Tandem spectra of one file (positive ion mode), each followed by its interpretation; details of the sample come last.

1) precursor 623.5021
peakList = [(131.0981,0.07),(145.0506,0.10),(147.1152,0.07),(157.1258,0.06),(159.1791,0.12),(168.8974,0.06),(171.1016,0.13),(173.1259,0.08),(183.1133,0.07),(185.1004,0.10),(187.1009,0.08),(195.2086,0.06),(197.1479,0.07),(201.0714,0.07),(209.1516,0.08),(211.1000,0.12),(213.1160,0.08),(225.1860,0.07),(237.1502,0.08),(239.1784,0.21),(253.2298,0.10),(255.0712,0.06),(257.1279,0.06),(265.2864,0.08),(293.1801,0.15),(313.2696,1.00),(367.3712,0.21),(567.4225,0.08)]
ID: Ion formula C41H67O4+; adduct and structure open. This scan alone may not settle the call. Some main peaks are unassigned, so the spectrum may be mixed. Elutes at 44.4 min.

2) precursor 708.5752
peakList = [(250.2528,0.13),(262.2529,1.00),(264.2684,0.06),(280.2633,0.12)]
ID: Likely the lipid HexCer 36:2;O2 (C42H79NO8, [M+H-H2O]+). Elutes at 42.9 min.
Peak formulas, by exact mass: 250.2528: C17H32N+; 262.2529: C18H32N+; 264.2684: C18H34N+; 280.2633: C18H34NO+

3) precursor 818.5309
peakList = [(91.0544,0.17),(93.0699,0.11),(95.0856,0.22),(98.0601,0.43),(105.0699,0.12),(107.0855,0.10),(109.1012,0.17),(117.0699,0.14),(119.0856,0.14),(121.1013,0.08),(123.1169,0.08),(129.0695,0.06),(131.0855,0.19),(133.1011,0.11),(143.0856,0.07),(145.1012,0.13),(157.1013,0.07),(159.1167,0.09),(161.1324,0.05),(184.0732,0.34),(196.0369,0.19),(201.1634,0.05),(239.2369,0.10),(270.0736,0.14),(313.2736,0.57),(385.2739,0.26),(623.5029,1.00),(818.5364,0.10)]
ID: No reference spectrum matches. Formula: undetermined. Low-mass fragments fit 161.1324 C12H17+, 159.1167 C12H15+, 157.1013 C12H13+, 145.1012 C11H13+, 143.0856 C11H11+, 133.1011 C10H13+, 131.0855 C10H11+, 129.0695 C10H9+, 123.1169 C9H15+, 121.1013 C9H13+, 119.0856 C9H11+, 117.0699 C9H9+, 109.1012 C8H13+, 107.0855 C8H11+, 105.0699 C8H9+, 98.0601 C5H8NO+, 95.0856 C7H11+, 93.0699 C7H9+, 91.0544 C7H7+. Often a marker: 91.0544 (benzyl or tropylium); isomers are possible. Elutes at 43.0 min.

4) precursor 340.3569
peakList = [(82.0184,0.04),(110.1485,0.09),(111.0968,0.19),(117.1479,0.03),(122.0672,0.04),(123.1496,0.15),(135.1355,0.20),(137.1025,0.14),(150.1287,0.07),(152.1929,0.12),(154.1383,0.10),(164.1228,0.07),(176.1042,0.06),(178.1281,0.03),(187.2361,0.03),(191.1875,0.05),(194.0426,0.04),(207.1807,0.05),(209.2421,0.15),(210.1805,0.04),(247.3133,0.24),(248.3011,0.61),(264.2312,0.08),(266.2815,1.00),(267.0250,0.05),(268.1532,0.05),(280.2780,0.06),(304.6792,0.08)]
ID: Best ion formula, uncertain: C22H46NO+. This scan alone may not settle the call. Elutes at 44.9 min.

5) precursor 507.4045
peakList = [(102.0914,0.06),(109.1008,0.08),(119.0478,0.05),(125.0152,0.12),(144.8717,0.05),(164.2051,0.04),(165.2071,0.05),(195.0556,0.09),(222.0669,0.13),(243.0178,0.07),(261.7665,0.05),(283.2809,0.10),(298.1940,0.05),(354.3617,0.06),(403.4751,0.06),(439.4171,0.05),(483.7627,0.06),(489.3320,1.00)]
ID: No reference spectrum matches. Formula: undetermined. Low-mass fragments fit 109.1008 C8H13+, 102.0914 C5H12NO+. Elutes at 43.9 min.

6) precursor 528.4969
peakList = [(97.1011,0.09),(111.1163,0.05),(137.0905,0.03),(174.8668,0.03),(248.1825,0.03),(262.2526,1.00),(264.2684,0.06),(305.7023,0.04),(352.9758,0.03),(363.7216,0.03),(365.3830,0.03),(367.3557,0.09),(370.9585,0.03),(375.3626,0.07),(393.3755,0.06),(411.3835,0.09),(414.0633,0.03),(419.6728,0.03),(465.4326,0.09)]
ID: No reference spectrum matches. Formula candidates: C32H66NO4+ (48% of fragment height). Assuming C32H66NO4+: fragments: 411.3835 C26H51O3+, 367.3557 C24H47O2+, 264.2684 C18H34N+, 262.2526 C18H32N+, 111.1163 C8H15+, 97.1011 C7H13+. Elutes at 42.8 min.

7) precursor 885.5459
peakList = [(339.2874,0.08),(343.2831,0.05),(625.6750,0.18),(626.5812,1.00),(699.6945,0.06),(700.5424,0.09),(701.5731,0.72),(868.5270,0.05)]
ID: Ion C47H82O13P+, likely [M+H]+ of C47H81O13P; structure open. This scan alone may not settle the call. Elutes at 45.1 min.
Peak formulas, by exact mass: 343.2831: C20H39O4+; 701.5731: C44H77O6+

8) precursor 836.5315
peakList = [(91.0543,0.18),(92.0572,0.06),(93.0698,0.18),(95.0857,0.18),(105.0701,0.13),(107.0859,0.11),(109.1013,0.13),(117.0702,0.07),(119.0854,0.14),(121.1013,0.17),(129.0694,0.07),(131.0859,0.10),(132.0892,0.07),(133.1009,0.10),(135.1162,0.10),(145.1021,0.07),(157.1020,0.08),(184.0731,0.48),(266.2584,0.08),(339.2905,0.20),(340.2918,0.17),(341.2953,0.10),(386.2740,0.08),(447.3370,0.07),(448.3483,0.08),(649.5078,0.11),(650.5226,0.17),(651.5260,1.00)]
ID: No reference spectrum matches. Formula: undetermined. Low-mass fragments fit 135.1162 C10H15+, 133.1009 C10H13+, 131.0859 C10H11+, 129.0694 C10H9+, 121.1013 C9H13+, 119.0854 C9H11+, 117.0702 C9H9+, 109.1013 C8H13+, 107.0859 C8H11+, 105.0701 C8H9+, 95.0857 C7H11+, 93.0698 C7H9+, 91.0543 C7H7+. Often a marker: 91.0543 (benzyl or tropylium); isomers are possible. Elutes at 44.6 min.

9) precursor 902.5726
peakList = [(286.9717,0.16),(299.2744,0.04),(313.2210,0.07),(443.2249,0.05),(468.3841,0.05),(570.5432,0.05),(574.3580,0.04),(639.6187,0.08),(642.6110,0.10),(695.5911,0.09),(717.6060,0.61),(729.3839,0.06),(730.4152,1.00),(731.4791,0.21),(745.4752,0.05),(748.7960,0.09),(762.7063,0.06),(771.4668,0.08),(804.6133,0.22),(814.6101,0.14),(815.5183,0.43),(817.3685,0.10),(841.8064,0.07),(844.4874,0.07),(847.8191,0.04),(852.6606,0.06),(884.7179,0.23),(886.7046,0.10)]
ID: Ion formula C47H85NO13P+; adduct and structure open. This ion alone may not settle the call. Elutes at 44.4 min.

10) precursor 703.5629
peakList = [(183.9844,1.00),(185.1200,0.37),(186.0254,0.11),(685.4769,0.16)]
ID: Best ion formula, uncertain: C39H78N2O6P+. The selected precursor is its M+2 isotope peak. Elutes at 44.3 min.

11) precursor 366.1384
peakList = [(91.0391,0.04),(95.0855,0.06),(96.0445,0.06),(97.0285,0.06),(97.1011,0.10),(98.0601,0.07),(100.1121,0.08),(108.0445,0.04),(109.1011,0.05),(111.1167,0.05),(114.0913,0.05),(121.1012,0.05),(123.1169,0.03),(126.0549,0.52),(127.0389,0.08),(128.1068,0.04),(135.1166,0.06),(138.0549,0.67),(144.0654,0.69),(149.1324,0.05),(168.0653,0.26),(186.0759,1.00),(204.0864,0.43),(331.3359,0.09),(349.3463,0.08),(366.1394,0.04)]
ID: [M+H-H2O]+ of C14H25NO11; probably Glycan Lacto-N-biose, CC(=O)NC1C(O)OC(CO)C(O)C1OC1OC(CO)C(O)C(O)C1O or a near isomer. Likely class: Organooxygen compounds. Elutes at 45.4 min.
Possible structures for C14H25NO11 [M+H-H2O]+ (probability): Glycan Lacto-N-biose, CC(=O)NC1C(O)OC(CO)C(O)C1OC1OC(CO)C(O)C(O)C1O, p=9%; GlcNAcbeta1-3Galbeta, CC(=O)NC1C(OC2C(O)C(O)OC(CO)C2O)OC(CO)C(O)C1O, p=8%; beta-GalpNAc-(1->2)-Galp, CC(=O)NC1C(OC2C(O)OC(CO)C(O)C2O)OC(CO)C(O)C1O, p=4%; beta-GalNAc-(1->4)-Gal, CC(=O)NC1C(OC2C(CO)OC(O)C(O)C2O)OC(CO)C(O)C1O, p=3%; other, p=76%
Peak formulas, by exact mass: 95.0855: C7H11+; 96.0445: C5H6NO+; 97.0285: C5H5O2+; 97.1011: C7H13+; 98.0601: C5H8NO+; 100.1121: C6H14N+; 109.1011: C8H13+; 111.1167: C8H15+; 114.0913: C6H12NO+; 121.1012: C9H13+; 126.0549: C6H8NO2+; 127.0389: C6H7O3+; 128.1068: C7H14NO+; 135.1166: C10H15+; 138.0549: C7H8NO2+; 144.0654: C6H10NO3+; 149.1324: C11H17+; 168.0653: C8H10NO3+; 186.0759: C8H12NO4+; 204.0864: C8H14NO5+; 366.1394: C14H24NO10+ precursor

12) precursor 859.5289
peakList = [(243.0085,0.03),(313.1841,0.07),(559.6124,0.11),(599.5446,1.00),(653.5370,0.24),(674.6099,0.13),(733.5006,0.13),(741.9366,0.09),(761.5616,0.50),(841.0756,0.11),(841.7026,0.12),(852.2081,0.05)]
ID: Best ion formula, uncertain: C45H80O13P+. This scan alone may not settle the call. Elutes at 43.5 min.

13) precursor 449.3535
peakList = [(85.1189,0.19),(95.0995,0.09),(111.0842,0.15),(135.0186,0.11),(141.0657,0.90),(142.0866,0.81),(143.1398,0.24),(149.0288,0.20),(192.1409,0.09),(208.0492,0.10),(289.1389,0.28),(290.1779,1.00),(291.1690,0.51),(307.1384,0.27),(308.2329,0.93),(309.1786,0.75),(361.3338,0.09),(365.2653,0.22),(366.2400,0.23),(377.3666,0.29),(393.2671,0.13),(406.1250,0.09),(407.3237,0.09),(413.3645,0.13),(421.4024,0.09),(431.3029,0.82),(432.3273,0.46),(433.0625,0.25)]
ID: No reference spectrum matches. Formula: undetermined. Precursor loses NH3 to 432.3273. Low-mass fragments fit 142.0866 C7H12NO2+, 141.0657 C6H9N2O2+. Elutes at 43.0 min.

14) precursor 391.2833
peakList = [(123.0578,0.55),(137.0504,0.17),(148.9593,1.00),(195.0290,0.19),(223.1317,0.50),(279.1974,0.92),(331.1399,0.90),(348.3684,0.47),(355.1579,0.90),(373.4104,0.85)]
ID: Ion C24H39O4+, likely [M+H]+ of C24H38O4; structure open. Elutes at 42.9 min.

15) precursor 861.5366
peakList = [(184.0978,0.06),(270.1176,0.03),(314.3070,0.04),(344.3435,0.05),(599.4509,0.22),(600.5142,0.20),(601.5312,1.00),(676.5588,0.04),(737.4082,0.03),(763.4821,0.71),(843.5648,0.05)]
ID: A weak lead: PI 36:4, C45H79O13P, [M+H]+. The selected precursor is its M+2 isotope peak. Elutes at 43.6 min.

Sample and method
Organism or sample type: Mus musculus
Mass spectrometer: LTQ Orbitrap Velos
This injection: treatment: West Nile virus E218A mutant; material: brain cortex; strain: C57BL/6J; time: 2 days; extract: MPLEx chloroform/methanol, lipid phase; method: LC-MS/MS lipidomics, positive mode, C18 150 mm
Study: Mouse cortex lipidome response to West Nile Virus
